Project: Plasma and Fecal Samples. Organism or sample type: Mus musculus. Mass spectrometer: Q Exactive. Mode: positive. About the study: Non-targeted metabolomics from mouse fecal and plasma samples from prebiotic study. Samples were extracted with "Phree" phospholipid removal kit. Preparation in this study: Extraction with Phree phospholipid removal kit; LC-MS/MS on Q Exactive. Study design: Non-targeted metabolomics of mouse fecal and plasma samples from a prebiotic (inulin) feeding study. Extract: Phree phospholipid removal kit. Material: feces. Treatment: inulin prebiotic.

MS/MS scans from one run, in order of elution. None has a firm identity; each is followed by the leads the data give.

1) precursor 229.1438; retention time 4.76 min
	(229.1436 | 987) = precursor
	(211.1329 | 72) = C12H19O3+ loss of H2O
	(193.1227 | 119) = C12H17O2+ loss of 2 H2O
	(181.0973 | 32)
	(175.1120 | 251) = C12H15O+ loss of 3 H2O
	(165.1277 | 455) = C11H17O+ loss of CH2O2 + H2O
	(157.1015 | 184) = C12H13+ loss of H8O4
	(147.1171 | 999) = C11H15+ loss of CH6O4
	(133.1015 | 72) = C10H13+ loss of C2H8O4
	(131.0859 | 30)
	(129.0703 | 35)
	(123.1172 | 275) = C9H15+ loss of C3H6O4
	(121.1016 | 143) = C9H13+ loss of C3H8O4
	(119.0860 | 158) = C9H11+ loss of C3H10O4
	(116.0711 | 156)
	(114.1282 | 83)
	(109.0653 | 44) = C7H9O+ loss of C5H12O3
	(107.0860 | 76) = C8H11+ loss of C4H10O4
	(105.0704 | 170) = C8H9+ loss of C4H12O4
	(97.0654 | 62) = C6H9O+ loss of C6H12O3
	(95.0861 | 44) = C7H11+ loss of C5H10O4
	(95.0497 | 35)
	(93.0705 | 54) = C7H9+ loss of C5H12O4
	(91.0549 | 120) = C7H7+ loss of C5H14O4
	(86.0971 | 73)
	(83.0498 | 37)
	(81.0706 | 230) = C6H9+ loss of C6H12O4
	(79.0550 | 46) = C6H7+ loss of C6H14O4
Annotation?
Probably FA 12:2;O2, C12H20O4, as [M+H]+.

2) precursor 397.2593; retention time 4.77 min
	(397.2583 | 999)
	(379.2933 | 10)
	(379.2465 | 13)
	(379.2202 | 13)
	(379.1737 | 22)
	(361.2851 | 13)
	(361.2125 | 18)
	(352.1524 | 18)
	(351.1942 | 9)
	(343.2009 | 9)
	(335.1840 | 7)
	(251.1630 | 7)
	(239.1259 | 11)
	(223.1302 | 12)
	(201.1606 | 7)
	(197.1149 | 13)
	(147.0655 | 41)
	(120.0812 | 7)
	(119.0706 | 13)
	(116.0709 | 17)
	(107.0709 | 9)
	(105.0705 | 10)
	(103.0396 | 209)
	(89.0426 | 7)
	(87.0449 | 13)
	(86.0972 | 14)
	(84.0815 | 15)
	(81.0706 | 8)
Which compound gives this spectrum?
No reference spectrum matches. No formula scored well. Small ions: 119.0706 C5H11O3+, 116.0709 C5H10NO2+, 103.0396 C4H7O3+, 87.0449 C4H7O2+, 86.0972 C5H12N+, 84.0815 C5H10N+.

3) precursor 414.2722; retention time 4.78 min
	(397.2439 | 25)
	(301.1523 | 22)
	(290.1261 | 12)
	(263.1493 | 24)
	(205.1073 | 115) = C9H17O5+
	(165.0764 | 14)
	(147.0654 | 335) = C6H11O4+
	(119.0707 | 89) = C5H11O3+
	(117.0914 | 15)
	(107.0708 | 46) = C4H11O3+
	(103.0396 | 999) = C4H7O3+
	(89.0603 | 24)
	(87.0447 | 70) = C4H7O2+
Identity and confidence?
Tentative composition C18H40NO9+.

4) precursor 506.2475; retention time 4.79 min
	(488.2393 | 495) = C25H34N3O7+ loss of H2O
	(460.2448 | 125) = C24H34N3O6+ loss of CH2O2
	(341.1710 | 88) = C16H25N2O6+ loss of C9H11NO2
	(323.1606 | 149) = C16H23N2O5+ loss of C9H13NO3
	(313.1766 | 113) = C15H25N2O5+ loss of C10H11NO3
	(295.1658 | 628) = C15H23N2O4+
	(279.1344 | 33)
	(277.1557 | 23)
	(267.1708 | 136) = C14H23N2O3+
	(251.1396 | 109) = C13H19N2O3+
	(249.1608 | 47) = C14H21N2O2+
	(227.1036 | 29)
	(210.0765 | 101) = C10H12NO4+
	(200.0921 | 771) = C9H14NO4+
	(184.0607 | 29)
	(182.0816 | 999) = C9H12NO3+
	(166.0862 | 33)
	(164.0706 | 36)
	(156.1022 | 49) = C8H14NO2+
	(154.0866 | 284) = C8H12NO2+
	(138.0916 | 42) = C8H12NO+
	(138.0551 | 33)
	(136.0758 | 62) = C8H10NO+
	(126.0919 | 38)
	(120.0811 | 78) = C8H10N+
	(116.0711 | 28)
	(86.0972 | 101) = C5H12N+
	(84.0816 | 32)
What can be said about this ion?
Ion C25H36N3O8+, likely [M+H]+ of C25H35N3O8; structure open. Likely class: Carboxylic acids and derivatives.

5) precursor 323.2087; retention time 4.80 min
	(305.1749 | 53)
	(305.1302 | 64)
	(287.1646 | 36)
	(277.2258 | 19)
	(277.1834 | 19)
	(277.1335 | 53)
	(220.1125 | 204)
	(189.1127 | 19)
	(178.0866 | 99) = C10H12NO2+ loss of C6H15N3O
	(132.0811 | 216) = C9H10N+ loss of C7H17N3O3
	(131.0706 | 999) = C6H11O3+ loss of C10H16N4
	(130.0658 | 20)
	(123.0807 | 15)
	(121.1017 | 15)
	(119.0859 | 15)
	(117.0915 | 66) = C6H13O2+
	(111.0811 | 14)
	(107.0861 | 20)
	(105.0704 | 25)
	(103.0759 | 189) = C5H11O2+
	(95.0862 | 25)
	(95.0499 | 23)
	(93.0704 | 23)
	(91.0548 | 25)
	(85.0655 | 34)
	(84.0815 | 30)
	(81.0707 | 24)
	(79.0549 | 15)
Identity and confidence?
Tentative composition C16H27N4O3+. This spectrum alone may not be enough to confirm it.

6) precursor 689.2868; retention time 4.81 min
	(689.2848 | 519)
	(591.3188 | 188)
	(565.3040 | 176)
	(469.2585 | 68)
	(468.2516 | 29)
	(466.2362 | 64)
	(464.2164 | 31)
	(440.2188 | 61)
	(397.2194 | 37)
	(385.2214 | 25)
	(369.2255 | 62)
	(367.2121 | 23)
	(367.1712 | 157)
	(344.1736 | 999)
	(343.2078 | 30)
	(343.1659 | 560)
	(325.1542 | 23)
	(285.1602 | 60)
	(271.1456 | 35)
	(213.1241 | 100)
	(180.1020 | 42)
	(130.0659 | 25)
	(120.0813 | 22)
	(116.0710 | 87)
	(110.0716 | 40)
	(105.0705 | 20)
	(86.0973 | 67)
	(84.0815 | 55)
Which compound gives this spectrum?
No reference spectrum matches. Formula candidates: C33H45N4O10S+ (score 0.09, explains 100%). Small ions: 116.0710 C5H10NO2+, 86.0973 C5H12N+, 84.0815 C5H10N+.

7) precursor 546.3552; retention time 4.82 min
	(511.3130 | 100)
	(466.2921 | 73) = C24H40N3O6+ loss of C6H8
	(435.2590 | 130)
	(395.2303 | 31)
	(247.1549 | 28)
	(213.1249 | 30)
	(203.1280 | 81) = C10H19O4+
	(177.1126 | 168)
	(173.1180 | 29)
	(159.1020 | 46) = C8H15O3+
	(156.0777 | 25)
	(141.0913 | 407) = C8H13O2+
	(133.0863 | 648)
	(131.0707 | 57) = C6H11O3+
	(127.0758 | 58) = C7H11O2+
	(120.0814 | 36)
	(116.0711 | 60) = C5H10NO2+
	(115.0758 | 197) = C6H11O2+
	(113.0603 | 91) = C6H9O2+
	(110.0722 | 31)
	(103.0396 | 72) = C4H7O3+
	(99.0447 | 93) = C5H7O2+
	(97.0655 | 45) = C6H9O+
	(89.0604 | 999)
	(87.0448 | 371) = C4H7O2+
	(86.0972 | 84) = C5H12N+
	(85.0658 | 36)
	(84.0814 | 49) = C5H10N+
Identity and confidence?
Ion C30H48N3O6+, likely [M+H]+ of C30H47N3O6; structure open. Likely class: Steroids and steroid derivatives. A better scan would help confirm this.
Ranked candidates for C30H47N3O6 [M+H]+: His-CA, CC(CCC(=O)NC(Cc1cnc[nH]1)C(=O)O)C1CCC2C3C(O)CC4CC(O)CCC4(C)C3CC(O)C12C (11%); His-bMCA, CC(CCC(=O)NC(Cc1cnc[nH]1)C(=O)O)C1CCC2C3C(O)C(O)C4CC(O)CCC4(C)C3CCC12C (in silico) (6%); something else (83%)

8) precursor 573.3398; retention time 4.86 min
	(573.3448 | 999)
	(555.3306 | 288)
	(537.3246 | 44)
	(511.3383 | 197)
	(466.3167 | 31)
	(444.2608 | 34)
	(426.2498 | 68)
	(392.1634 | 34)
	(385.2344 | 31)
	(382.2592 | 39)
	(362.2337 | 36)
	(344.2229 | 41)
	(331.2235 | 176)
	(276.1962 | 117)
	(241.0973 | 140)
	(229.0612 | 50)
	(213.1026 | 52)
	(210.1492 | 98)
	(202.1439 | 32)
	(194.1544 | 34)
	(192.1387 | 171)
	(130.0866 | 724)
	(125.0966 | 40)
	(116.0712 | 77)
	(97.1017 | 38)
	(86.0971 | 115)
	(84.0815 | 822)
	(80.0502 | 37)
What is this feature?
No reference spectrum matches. Formula candidates: C28H49N2O10+ (score 0.56, explains 94%). If right, neutral C28H48N2O10, [M+H]+. Under C28H49N2O10+: peaks explained: 555.3306 C28H47N2O9+, 511.3383 C27H47N2O7+, 444.2608 C22H38NO8+, 426.2498 C22H36NO7+, 382.2592 C21H36NO5+, 362.2337 C21H32NO4+, 331.2235 C16H31N2O5+, 276.1962 C17H26NO2+, 241.0973 C14H13N2O2+, 229.0612 C12H9N2O3+, 213.1026 C13H13N2O+, 210.1492 C12H20NO2+, 194.1544 C12H20NO+, 192.1387 C12H18NO+, 130.0866 C6H12NO2+, 125.0966 C8H13O+, 116.0712 C5H10NO2+, 97.1017 C7H13+, 86.0971 C5H12N+, 84.0815 C5H10N+, 80.0502 C5H6N+. Mass differences fit H2O to 555.3306.

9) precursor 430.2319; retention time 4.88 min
	(430.2319 | 999) = precursor
	(412.2238 | 6)
	(402.2362 | 14)
	(389.1934 | 5)
	(386.2399 | 10)
	(348.1863 | 5)
	(333.1788 | 379) = C16H26N2NaO4+ loss of C5H7NO
	(332.1588 | 8)
	(315.1663 | 8)
	(304.1973 | 6)
	(287.1731 | 12)
	(254.1395 | 7)
	(236.1260 | 237)
	(235.1057 | 18) = C10H16N2NaO3+ loss of C11H17NO2
	(218.1155 | 39) = C11H17NNaO2+
	(196.1343 | 5)
	(186.0551 | 5)
	(177.0549 | 70) = C10H9O3+
	(168.1382 | 9)
	(145.0286 | 21) = C9H5O2+
	(138.0527 | 15)
	(105.0704 | 12)
	(102.0919 | 15)
	(86.0972 | 7)
Which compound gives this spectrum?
Ion C21H33N3NaO5+, likely [M+Na]+ of C21H33N3O5; structure open.
Ranked candidates for C21H33N3O5 [M+Na]+: CC(C)CCC(=O)N1CCCC1C(=O)N1CCCC1C(=O)N1CCCC1C(=O)O (in silico) (11%); something else (89%)

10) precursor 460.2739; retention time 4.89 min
	(442.2770 | 21)
	(347.1980 | 26)
	(305.1861 | 27)
	(275.2002 | 44) = C18H27O2+ loss of C5H15NO4S
	(273.1966 | 119)
	(250.1634 | 22)
	(189.1130 | 32)
	(176.1074 | 53) = C11H14NO+
	(154.1228 | 27)
	(150.0587 | 999) = C5H12NO2S+
	(133.1011 | 21)
	(133.0321 | 527) = C5H9O2S+
	(132.0811 | 24)
	(125.0966 | 40)
	(120.0813 | 22)
	(116.0712 | 27)
	(107.0862 | 30)
	(105.0703 | 35)
	(104.0535 | 459) = C4H10NS+
	(103.0395 | 34)
	(102.0556 | 74) = C4H8NO2+
	(98.0970 | 22)
	(97.1019 | 36)
	(95.0861 | 29)
	(86.0971 | 29)
	(84.0815 | 26)
	(81.0706 | 36)
	(79.0550 | 26)
What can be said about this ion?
Tentative composition C23H42NO6S+. A better scan would help confirm this.

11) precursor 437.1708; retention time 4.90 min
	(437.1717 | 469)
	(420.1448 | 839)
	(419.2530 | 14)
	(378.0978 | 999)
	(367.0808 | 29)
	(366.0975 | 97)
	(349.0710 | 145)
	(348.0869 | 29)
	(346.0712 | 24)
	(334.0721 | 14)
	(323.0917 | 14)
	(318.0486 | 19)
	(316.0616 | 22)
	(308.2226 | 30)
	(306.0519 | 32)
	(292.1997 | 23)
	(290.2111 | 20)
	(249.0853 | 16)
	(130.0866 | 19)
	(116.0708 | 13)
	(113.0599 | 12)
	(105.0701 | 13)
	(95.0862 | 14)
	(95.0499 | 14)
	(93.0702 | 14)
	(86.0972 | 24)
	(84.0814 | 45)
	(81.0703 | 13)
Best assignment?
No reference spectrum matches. Formula candidates: C16H29N4O8S+ (score 0.60, explains 85%). Under C16H29N4O8S+: fragment formulas: 420.1448 C16H26N3O8S+, 378.0978 C13H20N3O8S+, 366.0975 C12H20N3O8S+, 349.0710 C12H17N2O8S+, 84.0814 C5H10N+. Mass differences fit NH3 to 420.1448, C3H9N to 378.0978.

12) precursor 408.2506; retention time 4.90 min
	(391.1370 | 19)
	(390.2345 | 24)
	(376.2242 | 19)
	(355.1754 | 16)
	(349.0917 | 43)
	(332.2350 | 22)
	(293.1860 | 75) = C16H25N2O3+ loss of C5H9NO2
	(279.2146 | 31)
	(273.1845 | 15)
	(229.1436 | 119) = C12H21O4+ loss of C9H13N3O
	(213.1239 | 270) = C10H17N2O3+ loss of C11H17NO2
	(196.1336 | 999) = C11H18NO2+
	(174.1027 | 38)
	(168.1386 | 921) = C10H18NO+
	(165.1278 | 15)
	(147.1171 | 37)
	(130.0868 | 19)
	(125.0602 | 14)
	(124.0397 | 18)
	(121.1016 | 16)
	(120.0814 | 18)
	(116.0711 | 38)
	(105.0704 | 17)
	(99.0808 | 18)
	(95.0862 | 16)
	(86.0971 | 39)
	(84.0815 | 35)
	(81.0706 | 56) = C6H9+
Identity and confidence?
Ion C21H34N3O5+, likely [M+H]+ of C21H33N3O5; structure open.

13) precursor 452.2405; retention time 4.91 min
	(434.2580 | 90)
	(293.1501 | 456) = C15H21N2O4+ loss of C7H13NO3
	(275.1394 | 90) = C15H19N2O3+ loss of C7H15NO4
	(259.1657 | 999) = C12H23N2O4+ loss of C10H11NO3
	(220.1528 | 139)
	(219.1499 | 143) = C13H19N2O+
	(215.1396 | 171) = C10H19N2O3+
	(209.1175 | 229) = C12H17O3+
	(208.1338 | 138) = C12H18NO2+
	(197.1171 | 116) = C11H17O3+
	(190.1230 | 177) = C12H16NO+
	(189.0747 | 94)
	(188.0707 | 132) = C11H10NO2+
	(158.1178 | 125) = C8H16NO2+
	(132.1022 | 321) = C6H14NO2+
	(124.0589 | 124)
	(124.0397 | 875) = C6H6NO2+
	(123.0557 | 341) = C6H7N2O+
	(121.0848 | 103)
	(120.0812 | 335) = C8H10N+
	(118.0868 | 86) = C5H12NO2+
	(116.0712 | 112) = C5H10NO2+
	(105.0705 | 101) = C8H9+
	(100.0763 | 881) = C5H10NO+
	(86.0972 | 245) = C5H12N+
	(84.0815 | 301) = C5H10N+
	(82.0659 | 101) = C5H8N+
	(81.0707 | 102) = C6H9+
Which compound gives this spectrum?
Tentative composition C22H34N3O7+.

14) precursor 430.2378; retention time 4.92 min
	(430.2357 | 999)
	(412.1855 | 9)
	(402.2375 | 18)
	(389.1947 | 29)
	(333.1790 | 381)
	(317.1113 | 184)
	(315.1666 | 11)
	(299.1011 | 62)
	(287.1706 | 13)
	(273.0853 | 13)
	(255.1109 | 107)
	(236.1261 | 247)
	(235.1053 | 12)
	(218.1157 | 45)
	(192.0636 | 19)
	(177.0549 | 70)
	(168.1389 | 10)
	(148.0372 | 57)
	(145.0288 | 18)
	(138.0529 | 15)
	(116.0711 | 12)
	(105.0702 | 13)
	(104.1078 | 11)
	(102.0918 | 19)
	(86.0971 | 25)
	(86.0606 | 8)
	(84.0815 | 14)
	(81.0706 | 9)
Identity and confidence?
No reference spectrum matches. No formula scored well. Small ions: 102.0918 C5H12NO+, 86.0971 C5H12N+.

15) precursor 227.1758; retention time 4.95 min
	(227.1757 | 788) = precursor
	(199.1807 | 166) = C11H23N2O+ loss of CO
	(182.1542 | 430) = C11H20NO+ loss of CH3NO
	(171.1130 | 14)
	(163.1121 | 12)
	(154.1592 | 172) = C10H20N+ loss of C2H3NO2
	(121.1016 | 11)
	(114.0918 | 148) = C6H12NO+ loss of C6H11NO
	(98.0970 | 36)
	(86.0971 | 999) = C5H12N+ loss of C7H11NO2
	(81.0705 | 12)
Identity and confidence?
[M+H]+ of C12H22N2O2; a weak lead is Cyclo(L-leucyl-leucyl), CC(C)CC1NC(=O)C(CC(C)C)NC1=O or something close to it. Likely class: Carboxylic acids and derivatives.
Ranked candidates for C12H22N2O2 [M+H]+: Cyclo(L-leucyl-leucyl), CC(C)CC1NC(=O)C(CC(C)C)NC1=O (51%); Cyclo-(Leu-Ile), CCC(C)C1N=C(O)C(CC(C)C)N=C1O (4%); something else (45%)
